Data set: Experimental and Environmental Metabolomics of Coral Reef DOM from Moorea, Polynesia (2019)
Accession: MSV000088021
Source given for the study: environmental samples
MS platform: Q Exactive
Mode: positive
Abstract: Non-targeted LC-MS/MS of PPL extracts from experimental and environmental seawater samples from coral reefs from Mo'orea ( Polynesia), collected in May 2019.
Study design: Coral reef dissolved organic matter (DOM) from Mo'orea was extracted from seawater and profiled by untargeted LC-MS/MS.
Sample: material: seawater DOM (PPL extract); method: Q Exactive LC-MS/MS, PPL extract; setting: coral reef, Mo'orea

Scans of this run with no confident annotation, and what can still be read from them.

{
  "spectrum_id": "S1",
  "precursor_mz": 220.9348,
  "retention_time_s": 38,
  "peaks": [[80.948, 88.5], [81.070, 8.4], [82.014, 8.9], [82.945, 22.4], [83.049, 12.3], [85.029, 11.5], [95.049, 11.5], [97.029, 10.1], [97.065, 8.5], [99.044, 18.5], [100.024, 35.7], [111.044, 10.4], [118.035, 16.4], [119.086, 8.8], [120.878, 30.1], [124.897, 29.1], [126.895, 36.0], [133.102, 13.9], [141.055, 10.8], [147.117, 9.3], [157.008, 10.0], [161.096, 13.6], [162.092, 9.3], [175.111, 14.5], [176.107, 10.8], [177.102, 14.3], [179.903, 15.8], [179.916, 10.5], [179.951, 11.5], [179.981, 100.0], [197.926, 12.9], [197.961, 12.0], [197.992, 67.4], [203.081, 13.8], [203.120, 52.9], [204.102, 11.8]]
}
Likely inorganic or metal-containing ion.

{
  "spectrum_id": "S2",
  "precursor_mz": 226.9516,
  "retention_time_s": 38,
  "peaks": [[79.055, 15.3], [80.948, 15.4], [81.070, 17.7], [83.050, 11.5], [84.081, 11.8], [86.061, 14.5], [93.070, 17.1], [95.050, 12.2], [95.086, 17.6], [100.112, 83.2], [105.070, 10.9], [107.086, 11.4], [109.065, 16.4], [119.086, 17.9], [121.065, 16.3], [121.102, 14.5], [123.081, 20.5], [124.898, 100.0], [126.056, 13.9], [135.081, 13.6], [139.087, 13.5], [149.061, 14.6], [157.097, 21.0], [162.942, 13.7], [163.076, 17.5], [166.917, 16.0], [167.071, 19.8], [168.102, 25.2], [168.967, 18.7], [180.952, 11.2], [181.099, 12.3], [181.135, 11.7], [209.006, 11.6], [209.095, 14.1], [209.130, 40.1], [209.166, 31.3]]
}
Likely salt cluster ion: C3H3O6Na4+. A better scan would help confirm this.

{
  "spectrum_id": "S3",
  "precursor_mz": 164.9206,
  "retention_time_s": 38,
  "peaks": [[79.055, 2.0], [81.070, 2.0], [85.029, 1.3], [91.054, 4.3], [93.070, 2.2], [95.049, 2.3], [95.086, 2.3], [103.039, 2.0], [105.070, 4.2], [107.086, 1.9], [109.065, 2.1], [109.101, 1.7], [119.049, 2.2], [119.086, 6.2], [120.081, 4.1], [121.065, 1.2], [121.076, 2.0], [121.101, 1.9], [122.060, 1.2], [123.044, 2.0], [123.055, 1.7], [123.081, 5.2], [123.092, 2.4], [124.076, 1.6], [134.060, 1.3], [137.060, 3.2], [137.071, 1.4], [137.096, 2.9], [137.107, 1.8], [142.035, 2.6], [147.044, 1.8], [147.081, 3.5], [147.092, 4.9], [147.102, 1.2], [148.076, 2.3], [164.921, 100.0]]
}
No annotation.

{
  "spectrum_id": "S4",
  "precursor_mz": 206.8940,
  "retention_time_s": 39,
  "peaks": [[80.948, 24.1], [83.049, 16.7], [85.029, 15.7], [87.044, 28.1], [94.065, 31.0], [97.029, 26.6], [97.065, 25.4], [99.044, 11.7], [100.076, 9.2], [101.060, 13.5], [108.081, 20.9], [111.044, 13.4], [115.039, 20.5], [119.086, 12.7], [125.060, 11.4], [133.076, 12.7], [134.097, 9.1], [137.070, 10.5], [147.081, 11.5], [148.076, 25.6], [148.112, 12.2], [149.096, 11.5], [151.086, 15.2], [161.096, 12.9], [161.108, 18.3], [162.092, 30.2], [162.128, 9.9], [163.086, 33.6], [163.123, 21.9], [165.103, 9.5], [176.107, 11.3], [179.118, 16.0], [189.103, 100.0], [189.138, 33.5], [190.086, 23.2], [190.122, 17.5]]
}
Likely salt cluster ion: CHO2Cl2Na4+. A better scan would help confirm this.

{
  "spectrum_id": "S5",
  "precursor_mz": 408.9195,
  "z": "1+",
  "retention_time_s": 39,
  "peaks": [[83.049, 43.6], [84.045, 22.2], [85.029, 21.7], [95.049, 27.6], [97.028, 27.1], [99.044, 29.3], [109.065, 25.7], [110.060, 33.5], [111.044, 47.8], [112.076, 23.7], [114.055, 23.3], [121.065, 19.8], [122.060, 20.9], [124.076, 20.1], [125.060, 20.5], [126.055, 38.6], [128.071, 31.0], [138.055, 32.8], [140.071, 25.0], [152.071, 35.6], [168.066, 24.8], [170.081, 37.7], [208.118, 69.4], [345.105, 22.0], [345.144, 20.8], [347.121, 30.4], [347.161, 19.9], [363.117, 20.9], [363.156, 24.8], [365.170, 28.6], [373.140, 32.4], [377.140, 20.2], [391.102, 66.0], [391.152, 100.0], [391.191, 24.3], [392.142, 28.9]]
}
Likely inorganic or metal-containing ion. A better scan would help confirm this.

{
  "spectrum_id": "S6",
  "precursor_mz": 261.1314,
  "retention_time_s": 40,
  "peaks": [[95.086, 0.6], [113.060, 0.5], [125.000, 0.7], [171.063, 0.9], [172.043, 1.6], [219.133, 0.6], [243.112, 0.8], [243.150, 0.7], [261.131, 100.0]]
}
Ion formula probably C10H22NaO6+. A better scan would help confirm this.

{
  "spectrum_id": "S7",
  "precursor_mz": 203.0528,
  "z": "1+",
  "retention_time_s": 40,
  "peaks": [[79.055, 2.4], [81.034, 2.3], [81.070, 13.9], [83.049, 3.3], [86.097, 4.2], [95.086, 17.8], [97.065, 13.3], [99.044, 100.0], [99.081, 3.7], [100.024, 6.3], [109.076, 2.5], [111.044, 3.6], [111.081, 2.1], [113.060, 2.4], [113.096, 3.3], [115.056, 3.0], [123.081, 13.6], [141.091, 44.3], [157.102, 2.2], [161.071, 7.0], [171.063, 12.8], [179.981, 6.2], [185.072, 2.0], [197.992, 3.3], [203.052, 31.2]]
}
Ion formula probably C6H12NaO6+.
Peaks: 203.052 C6H12NaO6+ (precursor); 99.044 C5H7O2+ loss of CH5NaO4

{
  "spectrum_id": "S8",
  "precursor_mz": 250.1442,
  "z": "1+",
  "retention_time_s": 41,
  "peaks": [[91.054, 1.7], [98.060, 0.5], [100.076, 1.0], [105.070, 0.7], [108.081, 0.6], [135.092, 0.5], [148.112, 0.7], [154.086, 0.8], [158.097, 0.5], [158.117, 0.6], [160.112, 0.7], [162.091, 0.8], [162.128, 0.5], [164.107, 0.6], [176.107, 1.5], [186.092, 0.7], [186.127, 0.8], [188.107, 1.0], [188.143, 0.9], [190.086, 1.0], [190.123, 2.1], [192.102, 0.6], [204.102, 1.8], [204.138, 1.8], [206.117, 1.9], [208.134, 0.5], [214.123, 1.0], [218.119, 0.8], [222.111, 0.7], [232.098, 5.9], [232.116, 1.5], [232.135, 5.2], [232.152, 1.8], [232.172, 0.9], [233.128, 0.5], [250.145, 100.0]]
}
Composition C14H20NO3+; not identified further.
Peaks: 250.145 C14H20NO3+ (precursor); 214.123 C14H16NO+ loss of 2 H2O; 208.134 C12H18NO2+ loss of C2H2O; 206.117 C12H16NO2+ loss of C2H4O; 204.138 C13H18NO+ loss of CH2O2; 204.102 C12H14NO2+ loss of C2H6O; 192.102 C11H14NO2+ loss of C3H6O; 190.123 C12H16NO+ loss of C2H4O2; 190.086 C11H12NO2+ loss of C3H8O; 188.107 C12H14NO+ loss of C2H6O2; 186.127 C13H16N+ loss of CH2O2 + H2O; 186.092 C12H12NO+ loss of C2H8O2; 176.107 C11H14NO+ loss of C3H6O2; 164.107 C10H14NO+ loss of C4H6O2; 162.128 C11H16N+ loss of C3H4O3; 162.091 C10H12NO+ loss of C4H8O2; 160.112 C11H14N+ loss of C3H6O3; 158.117 C8H16NO2+ loss of C6H4O; 158.097 C11H12N+ loss of C3H8O3; 154.086 C8H12NO2+ loss of C6H8O; 148.112 C10H14N+ loss of C4H6O3; 108.081 C7H10N+ loss of C7H10O3; 105.070 C8H9+ loss of C6H11NO3; 100.076 C5H10NO+ loss of C9H10O2; 98.060 C5H8NO+ loss of C9H12O2; 91.054 C7H7+ loss of C7H13NO3

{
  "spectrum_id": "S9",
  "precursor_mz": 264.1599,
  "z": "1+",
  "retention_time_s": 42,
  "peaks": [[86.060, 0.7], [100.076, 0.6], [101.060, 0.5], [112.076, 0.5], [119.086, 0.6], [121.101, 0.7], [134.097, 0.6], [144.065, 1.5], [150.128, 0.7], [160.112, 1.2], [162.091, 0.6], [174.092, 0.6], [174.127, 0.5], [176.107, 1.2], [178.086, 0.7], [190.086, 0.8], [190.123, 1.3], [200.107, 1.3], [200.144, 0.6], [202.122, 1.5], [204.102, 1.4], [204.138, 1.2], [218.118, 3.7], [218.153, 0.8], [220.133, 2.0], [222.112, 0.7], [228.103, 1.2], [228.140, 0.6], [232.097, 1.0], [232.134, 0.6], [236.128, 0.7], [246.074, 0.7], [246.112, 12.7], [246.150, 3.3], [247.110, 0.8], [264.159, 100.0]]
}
Composition C15H22NO3+; not identified further.

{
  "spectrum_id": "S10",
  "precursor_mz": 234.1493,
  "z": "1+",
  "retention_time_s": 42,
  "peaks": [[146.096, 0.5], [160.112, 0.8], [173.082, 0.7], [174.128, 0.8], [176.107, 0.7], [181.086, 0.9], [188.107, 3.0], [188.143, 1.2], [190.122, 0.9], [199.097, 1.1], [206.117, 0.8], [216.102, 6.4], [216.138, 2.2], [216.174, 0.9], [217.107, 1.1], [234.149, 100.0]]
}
Composition C14H20NO2+; not identified further.

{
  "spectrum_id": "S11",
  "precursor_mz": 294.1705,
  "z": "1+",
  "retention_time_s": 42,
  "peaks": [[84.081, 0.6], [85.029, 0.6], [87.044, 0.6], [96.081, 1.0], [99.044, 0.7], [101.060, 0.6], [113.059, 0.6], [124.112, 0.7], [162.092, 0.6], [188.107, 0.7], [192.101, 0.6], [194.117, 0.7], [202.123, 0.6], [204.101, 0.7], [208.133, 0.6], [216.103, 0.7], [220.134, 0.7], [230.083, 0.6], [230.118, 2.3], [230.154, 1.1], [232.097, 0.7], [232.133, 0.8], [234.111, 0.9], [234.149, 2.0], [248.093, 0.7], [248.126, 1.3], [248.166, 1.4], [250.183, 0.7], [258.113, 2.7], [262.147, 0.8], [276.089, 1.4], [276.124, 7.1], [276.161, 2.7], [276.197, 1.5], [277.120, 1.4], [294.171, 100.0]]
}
Composition C16H24NO4+; not identified further. A better scan would help confirm this.

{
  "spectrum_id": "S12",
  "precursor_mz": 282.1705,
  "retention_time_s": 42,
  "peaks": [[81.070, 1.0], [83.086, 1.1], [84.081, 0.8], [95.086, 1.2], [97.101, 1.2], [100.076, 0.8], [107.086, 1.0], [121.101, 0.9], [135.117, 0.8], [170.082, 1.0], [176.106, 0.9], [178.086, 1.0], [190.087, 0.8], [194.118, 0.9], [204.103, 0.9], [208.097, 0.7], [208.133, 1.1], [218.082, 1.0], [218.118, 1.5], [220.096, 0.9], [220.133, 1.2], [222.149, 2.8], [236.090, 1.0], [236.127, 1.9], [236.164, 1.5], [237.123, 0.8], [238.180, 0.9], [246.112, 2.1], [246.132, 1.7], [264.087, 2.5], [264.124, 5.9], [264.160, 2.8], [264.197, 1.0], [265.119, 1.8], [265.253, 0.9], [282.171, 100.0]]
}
Ion formula probably C15H24NO4+. A better scan would help confirm this.
Peaks: 282.171 C15H24NO4+ (precursor); 264.160 C15H22NO3+ loss of H2O; 238.180 C14H24NO2+ loss of CO2; 222.149 C13H20NO2+ loss of C2H4O2; 220.133 C13H18NO2+ loss of C2H6O2; 220.096 C12H14NO3+ loss of C3H10O; 218.118 C13H16NO2+ loss of C2H8O2; 208.133 C12H18NO2+ loss of C3H6O2; 208.097 C11H14NO3+ loss of C4H10O; 204.103 C12H14NO2+ loss of C3H10O2; 194.118 C11H16NO2+ loss of C4H8O2; 178.086 C10H12NO2+ loss of C5H12O2; 176.106 C11H14NO+ loss of C4H10O3; 170.082 C8H12NO3+ loss of C7H12O; 135.117 C10H15+ loss of C5H9NO4; 121.101 C9H13+ loss of C6H11NO4; 107.086 C8H11+ loss of C7H13NO4; 100.076 C5H10NO+ loss of C10H14O3; 97.101 C7H13+ loss of C8H11NO4; 95.086 C7H11+ loss of C8H13NO4; 84.081 C5H10N+ loss of C10H14O4; 83.086 C6H11+ loss of C9H13NO4; 81.070 C6H9+

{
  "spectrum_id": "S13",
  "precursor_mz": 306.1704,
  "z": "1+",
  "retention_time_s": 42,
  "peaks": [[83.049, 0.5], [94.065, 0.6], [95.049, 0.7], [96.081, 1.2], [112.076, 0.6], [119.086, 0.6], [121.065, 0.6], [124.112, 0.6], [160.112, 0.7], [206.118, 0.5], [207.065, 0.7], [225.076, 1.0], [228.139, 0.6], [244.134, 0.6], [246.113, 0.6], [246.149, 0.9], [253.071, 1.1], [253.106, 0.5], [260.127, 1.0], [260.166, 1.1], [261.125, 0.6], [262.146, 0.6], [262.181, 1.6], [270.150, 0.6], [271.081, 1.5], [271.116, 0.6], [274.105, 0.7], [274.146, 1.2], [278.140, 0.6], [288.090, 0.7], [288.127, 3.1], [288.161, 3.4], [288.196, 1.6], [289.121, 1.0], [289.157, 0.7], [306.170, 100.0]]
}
Composition C17H24NO4+; not identified further. A better scan would help confirm this.

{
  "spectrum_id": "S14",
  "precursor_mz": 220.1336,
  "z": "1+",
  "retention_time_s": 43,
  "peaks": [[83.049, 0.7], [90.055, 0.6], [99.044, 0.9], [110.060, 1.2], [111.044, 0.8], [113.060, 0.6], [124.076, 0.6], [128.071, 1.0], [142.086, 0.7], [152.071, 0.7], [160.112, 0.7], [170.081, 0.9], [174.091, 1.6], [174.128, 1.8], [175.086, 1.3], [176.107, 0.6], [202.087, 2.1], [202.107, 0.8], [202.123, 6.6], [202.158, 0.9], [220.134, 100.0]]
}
C13H18NO2+; most likely C13H17NO2 as [M+H]+. No structure assigned.
Peaks: 220.134 C13H18NO2+ (precursor); 202.123 C13H16NO+ loss of H2O; 176.107 C11H14NO+ loss of C2H4O; 174.128 C12H16N+ loss of CH2O2; 174.091 C11H12NO+ loss of C2H6O; 160.112 C11H14N+ loss of C2H4O2; 152.071 C8H10NO2+ loss of C5H8; 142.086 C7H12NO2+ loss of C6H6; 128.071 C6H10NO2+ loss of C7H8; 124.076 C7H10NO+ loss of C6H8O; 113.060 C6H9O2+ loss of C7H9N; 111.044 C6H7O2+ loss of C7H11N; 110.060 C6H8NO+ loss of C7H10O; 99.044 C5H7O2+ loss of C8H11N; 90.055 C3H8NO2+ loss of C10H10; 83.049 C5H7O+ loss of C8H11NO

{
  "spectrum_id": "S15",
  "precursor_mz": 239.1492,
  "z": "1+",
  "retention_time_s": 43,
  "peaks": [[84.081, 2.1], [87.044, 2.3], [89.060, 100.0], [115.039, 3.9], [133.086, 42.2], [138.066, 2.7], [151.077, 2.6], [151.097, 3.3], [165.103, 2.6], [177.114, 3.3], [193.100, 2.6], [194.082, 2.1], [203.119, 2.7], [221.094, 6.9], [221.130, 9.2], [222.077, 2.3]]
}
Tentative formulas, best first: C10H23O6+ (score 0.53, explains 55%). The first would be C10H22O6 as [M+H]+. Assuming C10H23O6+: fragment formulas: 133.086 C6H13O3+, 89.060 C4H9O2+. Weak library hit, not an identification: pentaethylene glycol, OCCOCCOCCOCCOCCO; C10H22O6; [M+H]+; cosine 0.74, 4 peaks.

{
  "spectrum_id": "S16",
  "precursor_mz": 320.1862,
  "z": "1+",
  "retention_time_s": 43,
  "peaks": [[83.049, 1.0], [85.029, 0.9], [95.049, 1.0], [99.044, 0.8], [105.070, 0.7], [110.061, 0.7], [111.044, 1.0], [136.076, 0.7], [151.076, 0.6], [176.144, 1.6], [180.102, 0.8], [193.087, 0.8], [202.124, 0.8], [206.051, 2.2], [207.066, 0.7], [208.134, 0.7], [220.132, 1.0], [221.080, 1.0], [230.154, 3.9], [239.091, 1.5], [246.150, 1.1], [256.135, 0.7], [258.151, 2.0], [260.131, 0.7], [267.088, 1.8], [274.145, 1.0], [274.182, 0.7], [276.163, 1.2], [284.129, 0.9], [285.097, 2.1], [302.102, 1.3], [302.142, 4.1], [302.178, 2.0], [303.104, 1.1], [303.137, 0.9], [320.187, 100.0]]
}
Ion formula probably C18H26NO4+. A better scan would help confirm this.
